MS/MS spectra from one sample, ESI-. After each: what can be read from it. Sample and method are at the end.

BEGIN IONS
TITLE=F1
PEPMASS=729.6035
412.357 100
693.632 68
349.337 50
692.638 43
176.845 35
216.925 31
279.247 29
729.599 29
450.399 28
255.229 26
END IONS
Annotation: Ion formula probably C46H81O6-. A better scan would help confirm this. Some main peaks are unassigned, so the spectrum may be mixed. tR 5.4 min. Energy setting: 20.

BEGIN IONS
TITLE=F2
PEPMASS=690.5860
279.223 100
654.597 76
355.322 34 C22H43O3-
656.607 31
277.212 31
655.622 29
285.261 28 C21H33-
395.362 25
284.258 18 C17H34NO2-
356.316 16 C21H42NO3-
349.347 15 C24H45O-
395.349 10
396.315 10
499.383 10
413.219 9
572.482 8 C34H67ClNO3-
267.238 8
680.721 8
438.394 7
636.583 7
645.505 7
253.217 7 C16H29O2-
255.236 7
394.375 7
611.455 7
309.307 7
415.226 7
415.293 7
END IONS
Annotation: Ion formula probably C40H81ClNO5-. Another ion of the same compound would help confirm this. tR 5.4 min. Energy setting: 20.

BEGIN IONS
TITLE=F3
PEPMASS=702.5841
666.606 100 C41H80NO5- (HCl lost)
667.610 46
369.346 26
702.586 22 C41H81ClNO5- (precursor)
323.330 16 C22H43O-
324.346 9
668.621 8
424.380 8 C26H50NO3-
412.377 7 C25H50NO3-
668.581 6
667.733 6
630.583 5 C41H76NO3- (H5ClO2 lost)
667.771 5
396.380 5
368.363 4
265.213 4
253.221 3
END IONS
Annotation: A weak lead: Cer 41:1;O4, C41H81NO5, [M+Cl]-. tR 5.4 min. Energy setting: 20.

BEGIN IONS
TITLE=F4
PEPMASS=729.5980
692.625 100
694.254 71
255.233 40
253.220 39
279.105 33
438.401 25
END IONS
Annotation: Ion formula probably C46H81O6-. A better scan would help confirm this. Some main peaks are unassigned, so the spectrum may be mixed. tR 5.4 min. Energy setting: 20.

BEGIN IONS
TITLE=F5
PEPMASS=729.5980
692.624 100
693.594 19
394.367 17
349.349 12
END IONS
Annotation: Ion formula probably C46H81O6-. A better scan would help confirm this. Some main peaks are unassigned, so the spectrum may be mixed. tR 5.4 min. Energy setting: 20.

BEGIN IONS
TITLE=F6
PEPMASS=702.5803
666.605 100 C41H80NO5- (HCl lost)
667.587 25
702.588 15 C41H81ClNO5- (precursor)
323.344 14
209.253 13
412.379 12 C25H50NO3-
237.903 11
324.323 8
365.359 7
369.342 6
323.323 5
648.625 5
424.380 4 C26H50NO3-
223.200 4
253.213 4
265.217 4
668.610 4
651.586 4
100.040 3
END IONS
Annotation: A weak lead: Cer 41:1;O4, C41H81NO5, [M+Cl]-. Another ion of the same compound would help confirm this. tR 5.4 min. Energy setting: 20.

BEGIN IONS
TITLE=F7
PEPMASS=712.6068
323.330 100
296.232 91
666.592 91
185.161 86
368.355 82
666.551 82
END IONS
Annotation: The ion is C42H82NO7-. A better scan would help confirm this. tR 5.4 min. Energy setting: 20.

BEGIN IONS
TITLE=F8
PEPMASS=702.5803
666.604 100 C41H80NO5- (HCl lost)
702.583 43 C41H81ClNO5- (precursor)
667.604 32
383.339 21
369.334 17
412.396 17
338.343 14 C22H44NO-
424.377 12 C26H50NO3-
323.322 7
368.366 5
668.607 5
364.354 5
321.334 5
265.206 4
370.371 4 C23H48NO2-
265.236 3
END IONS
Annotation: A weak lead: Cer 41:1;O4, C41H81NO5, [M+Cl]-. Another ion of the same compound would help confirm this. tR 5.4 min. Energy setting: 20.

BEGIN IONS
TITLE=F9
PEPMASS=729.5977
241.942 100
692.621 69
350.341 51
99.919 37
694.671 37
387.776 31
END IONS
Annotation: Ion formula probably C46H81O6-. A better scan would help confirm this. Some main peaks are unassigned, so the spectrum may be mixed. tR 5.5 min. Energy setting: 20.

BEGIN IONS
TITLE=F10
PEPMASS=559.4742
125.025 100 C6H5O3-
559.477 83 C36H63O4- (precursor)
515.496 35
475.451 19 C32H59O2- (C4H4O2 lost)
473.478 18
515.467 16
474.465 11
449.474 11
124.122 6
450.473 5
517.461 5 C34H61O3- (C2H2O lost)
232.901 5
492.469 5
127.035 5
451.486 4
497.880 4
139.844 4
517.523 4
492.495 3
517.286 3
END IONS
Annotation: C36H63O4-; most likely C36H64O4 as [M-H]-. No structure assigned. A better scan would help confirm this. tR 5.5 min. Energy setting: 20.
Candidates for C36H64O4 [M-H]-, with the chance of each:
  0.10 CCCCCCCCCCCCCCCCCCCCCCCCCCCCCC(=O)c1c(O)cc(O)cc1O (in silico)
  0.90 other

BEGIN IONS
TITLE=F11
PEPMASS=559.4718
125.026 100 C6H5O3-
559.474 77 C36H63O4- (precursor)
473.464 19
515.480 19 C35H63O2- (CO2 lost)
474.476 17
126.027 7
516.493 6
123.046 6 C7H7O2-
449.477 3
END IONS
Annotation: C36H63O4-; most likely C36H64O4 as [M-H]-. No structure assigned. A better scan would help confirm this. tR 5.5 min. Energy setting: 20.
Candidates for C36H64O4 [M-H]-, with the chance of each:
  0.15 CCCCCCCCCCCCCCCCCCCCCCCCCCCCCC(=O)c1c(O)cc(O)cc1O (in silico)
  0.85 other

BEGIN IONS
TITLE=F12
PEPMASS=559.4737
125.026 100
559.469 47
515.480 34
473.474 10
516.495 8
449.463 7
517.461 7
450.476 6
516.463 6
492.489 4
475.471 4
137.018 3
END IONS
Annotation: The ion is C36H63O4-. A better scan would help confirm this. tR 5.5 min. Energy setting: 20.

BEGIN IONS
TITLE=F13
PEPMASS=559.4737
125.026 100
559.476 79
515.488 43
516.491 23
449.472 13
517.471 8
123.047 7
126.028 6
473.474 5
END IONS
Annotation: The ion is C36H63O4-. A better scan would help confirm this. tR 5.5 min. Energy setting: 20.

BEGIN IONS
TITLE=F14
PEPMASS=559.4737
125.024 100 C6H5O3-
515.489 45
449.478 14
126.030 13
473.472 8 C33H61O- (C3H2O3 lost)
516.484 6
517.473 6
518.477 5
123.039 4
END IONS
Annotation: C36H63O4-; most likely C36H64O4 as [M-H]-. No structure assigned. A better scan would help confirm this. tR 5.5 min. Energy setting: 20.
Candidates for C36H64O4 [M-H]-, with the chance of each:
  0.15 CCCCCCCCCCCCCCCCCCCCCCCCCCCCCC(=O)c1c(O)cc(O)cc1O (in silico)
  0.85 other

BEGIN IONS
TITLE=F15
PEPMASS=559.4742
125.026 100 C6H5O3-
559.481 33
515.481 27 C35H63O2- (CO2 lost)
123.043 8
449.478 8
450.474 8
475.444 7
473.478 7
516.480 6
474.490 4
515.529 4
516.513 4
126.030 4
474.456 3
491.484 3
127.034 3
END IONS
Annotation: C36H63O4-; most likely C36H64O4 as [M-H]-. No structure assigned. A better scan would help confirm this. tR 5.5 min. Energy setting: 20.
Candidates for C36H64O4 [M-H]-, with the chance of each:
  0.15 CCCCCCCCCCCCCCCCCCCCCCCCCCCCCC(=O)c1c(O)cc(O)cc1O (in silico)
  0.85 other

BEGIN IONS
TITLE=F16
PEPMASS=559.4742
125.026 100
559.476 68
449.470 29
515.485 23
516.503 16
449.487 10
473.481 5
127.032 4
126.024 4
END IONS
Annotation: The ion is C36H63O4-. A better scan would help confirm this. Some main peaks are unassigned, so the spectrum may be mixed. tR 5.5 min. Energy setting: 20.

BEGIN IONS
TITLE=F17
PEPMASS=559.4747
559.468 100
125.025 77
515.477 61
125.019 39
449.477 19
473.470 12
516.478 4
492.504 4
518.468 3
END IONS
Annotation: The ion is C36H63O4-. A better scan would help confirm this. tR 5.5 min. Energy setting: 20.

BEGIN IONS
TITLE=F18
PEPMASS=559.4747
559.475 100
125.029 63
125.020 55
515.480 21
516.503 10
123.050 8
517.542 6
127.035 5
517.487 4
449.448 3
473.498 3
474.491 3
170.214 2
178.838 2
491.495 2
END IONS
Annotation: The ion is C36H63O4-. A better scan would help confirm this. tR 5.5 min. Energy setting: 20.

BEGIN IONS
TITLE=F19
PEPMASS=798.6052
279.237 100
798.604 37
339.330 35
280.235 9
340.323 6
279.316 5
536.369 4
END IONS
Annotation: The ion is C45H85NO8P-. Some main peaks are unassigned, so the spectrum may be mixed. tR 5.5 min. Energy setting: 20.

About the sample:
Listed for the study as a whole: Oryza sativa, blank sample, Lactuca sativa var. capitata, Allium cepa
Mass spectrometer: Waters Xevo G2 Q-Tof
Run details: organism: Lactuca sativa var. crispa; cultivar: Summer ruge; tissue: leaf, stem; growth med: soil (promix and vermiculite)
Dataset: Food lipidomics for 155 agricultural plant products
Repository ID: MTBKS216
